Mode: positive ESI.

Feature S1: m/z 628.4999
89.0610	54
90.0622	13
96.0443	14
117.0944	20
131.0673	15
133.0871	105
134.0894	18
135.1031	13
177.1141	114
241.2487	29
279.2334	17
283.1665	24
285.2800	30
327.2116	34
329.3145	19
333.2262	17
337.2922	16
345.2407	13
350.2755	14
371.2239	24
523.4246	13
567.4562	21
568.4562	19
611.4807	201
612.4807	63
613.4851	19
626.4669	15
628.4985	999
Tentative composition C32H70NO10+. This scan alone may not settle the call. Elutes at 438 s.

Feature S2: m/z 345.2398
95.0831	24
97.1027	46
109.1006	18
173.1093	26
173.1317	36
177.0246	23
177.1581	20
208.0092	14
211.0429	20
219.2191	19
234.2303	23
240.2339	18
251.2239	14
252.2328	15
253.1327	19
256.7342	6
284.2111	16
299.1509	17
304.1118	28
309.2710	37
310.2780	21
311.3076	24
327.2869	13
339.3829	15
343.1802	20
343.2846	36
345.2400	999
Composition C20H34NaO3+; not identified further. This ion alone may not settle the call. Elutes at 438 s.

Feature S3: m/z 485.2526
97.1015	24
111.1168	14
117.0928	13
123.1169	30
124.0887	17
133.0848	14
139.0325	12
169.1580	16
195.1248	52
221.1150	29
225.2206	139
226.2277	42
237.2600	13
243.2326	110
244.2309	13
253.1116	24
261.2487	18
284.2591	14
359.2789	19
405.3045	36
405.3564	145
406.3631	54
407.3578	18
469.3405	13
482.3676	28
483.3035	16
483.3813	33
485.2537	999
Small ions: 123.1169 C9H15+, 111.1168 C8H15+, 97.1015 C7H13+. Elutes at 440 s.

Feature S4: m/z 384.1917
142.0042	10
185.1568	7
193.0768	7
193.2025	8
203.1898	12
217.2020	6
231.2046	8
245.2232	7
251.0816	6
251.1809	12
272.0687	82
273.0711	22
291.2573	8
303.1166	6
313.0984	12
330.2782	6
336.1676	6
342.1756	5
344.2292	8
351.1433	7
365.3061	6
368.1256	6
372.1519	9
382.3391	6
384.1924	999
[M+Na]+ of C24H27NO2; best candidate, uncertain: Octocrylene, CCCCC(CC)COC(=O)C(C#N)=C(c1ccccc1)c1ccccc1. This ion alone may not settle the call. Confidence 0.53. Elutes at 441 s.
Assigned peaks: 384.1924 C24H27NNaO2+ precursor | 272.0687 C16H11NNaO2+ | 251.1809 C19H23+

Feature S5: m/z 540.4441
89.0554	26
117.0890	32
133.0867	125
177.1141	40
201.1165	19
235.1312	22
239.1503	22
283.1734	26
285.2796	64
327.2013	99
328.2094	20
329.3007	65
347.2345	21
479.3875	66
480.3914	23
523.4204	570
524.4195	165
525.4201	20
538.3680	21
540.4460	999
[M+NH4]+ of C28H58O8; a weak lead is CCCCCCCCCCCCCCOCCOCCOCCOCCOCCOCCOCCO or something close to it. Confidence 0.63. Elutes at 441 s.
Assigned peaks: 540.4460 C28H62NO8+ precursor | 523.4204 C28H59O8+ loss of NH3 | 327.2013 C14H31O8+ | 285.2796 C18H37O2+ | 283.1734 C12H27O7+
Structure candidates for C28H58O8 [M+NH4]+, most likely first: CCCCCCCCCCCCCCOCCOCCOCCOCCOCCOCCOCCO, p=63% | other, p=37%

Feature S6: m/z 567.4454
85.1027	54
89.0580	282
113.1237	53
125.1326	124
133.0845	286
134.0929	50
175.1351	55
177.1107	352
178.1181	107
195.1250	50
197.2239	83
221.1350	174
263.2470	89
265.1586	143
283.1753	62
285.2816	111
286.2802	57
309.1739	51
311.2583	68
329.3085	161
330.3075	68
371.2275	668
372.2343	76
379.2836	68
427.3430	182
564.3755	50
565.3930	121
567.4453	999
C30H63O9+; most likely C30H62O9 as [M+H]+. No structure assigned. Elutes at 441 s.

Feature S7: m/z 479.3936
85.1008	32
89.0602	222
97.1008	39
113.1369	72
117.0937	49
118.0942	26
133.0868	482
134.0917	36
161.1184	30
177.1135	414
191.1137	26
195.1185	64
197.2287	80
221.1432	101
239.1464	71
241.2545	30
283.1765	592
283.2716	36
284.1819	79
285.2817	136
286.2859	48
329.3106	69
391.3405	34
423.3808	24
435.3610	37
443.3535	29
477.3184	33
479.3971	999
C26H55O7+; most likely C26H54O7 as [M+H]+. No structure assigned. This scan alone may not settle the call. Confidence 0.72. Elutes at 442 s.
Assigned peaks: 479.3971 C26H55O7+ precursor | 391.3405 C22H47O5+ loss of C4H8O2 | 283.1765 C12H27O7+ | 97.1008 C7H13+ | 85.1008 C6H13+
Structure candidates for C26H54O7 [M+H]+, most likely first: 3,6,9,12,15,18-Hexaoxadotriacontan-1-ol, CCCCCCCCCCCCCCOCCOCCOCCOCCOCCOCCO, p=31% | CCCCCCCCCCOCCOCCOCCOCCOCCOCCCCCCO, p=5% | CCCCCCCCOCCOCCOCCOCCOCCOCCOCCCCCC, p=4% | CCCCCCCOCCOCCOCCOCCOCCOCCOCCCCCCC, p=3% | other, p=57%

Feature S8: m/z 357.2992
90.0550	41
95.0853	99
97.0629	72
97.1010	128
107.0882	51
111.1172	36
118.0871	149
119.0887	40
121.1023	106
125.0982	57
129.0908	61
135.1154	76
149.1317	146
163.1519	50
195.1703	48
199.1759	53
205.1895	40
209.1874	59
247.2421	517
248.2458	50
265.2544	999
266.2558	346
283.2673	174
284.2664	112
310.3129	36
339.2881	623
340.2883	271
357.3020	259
C21H41O4+; most likely C21H40O4 as [M+H]+. No structure assigned. This scan alone may not settle the call. Confidence 0.83. Elutes at 445 s.
Assigned peaks: 357.3020 C21H41O4+ precursor | 339.2881 C21H39O3+ loss of H2O | 265.2544 C18H33O+ loss of C3H8O3 | 247.2421 C18H31+ | 149.1317 C11H17+ | 135.1154 C10H15+ | 129.0908 C7H13O2+ | 121.1023 C9H13+ | 97.1010 C7H13+ | 95.0853 C7H11+

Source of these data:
Organism or sample type: Homo sapiens
Mass spectrometer: maXis
Study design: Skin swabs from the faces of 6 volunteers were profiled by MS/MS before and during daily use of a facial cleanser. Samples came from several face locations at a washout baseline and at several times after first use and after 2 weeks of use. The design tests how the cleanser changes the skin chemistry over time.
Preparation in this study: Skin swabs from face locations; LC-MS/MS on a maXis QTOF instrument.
Material: facial skin swab
Treatment: Colgate facial cleanser
Time: day 14, 0 hours after use
Project: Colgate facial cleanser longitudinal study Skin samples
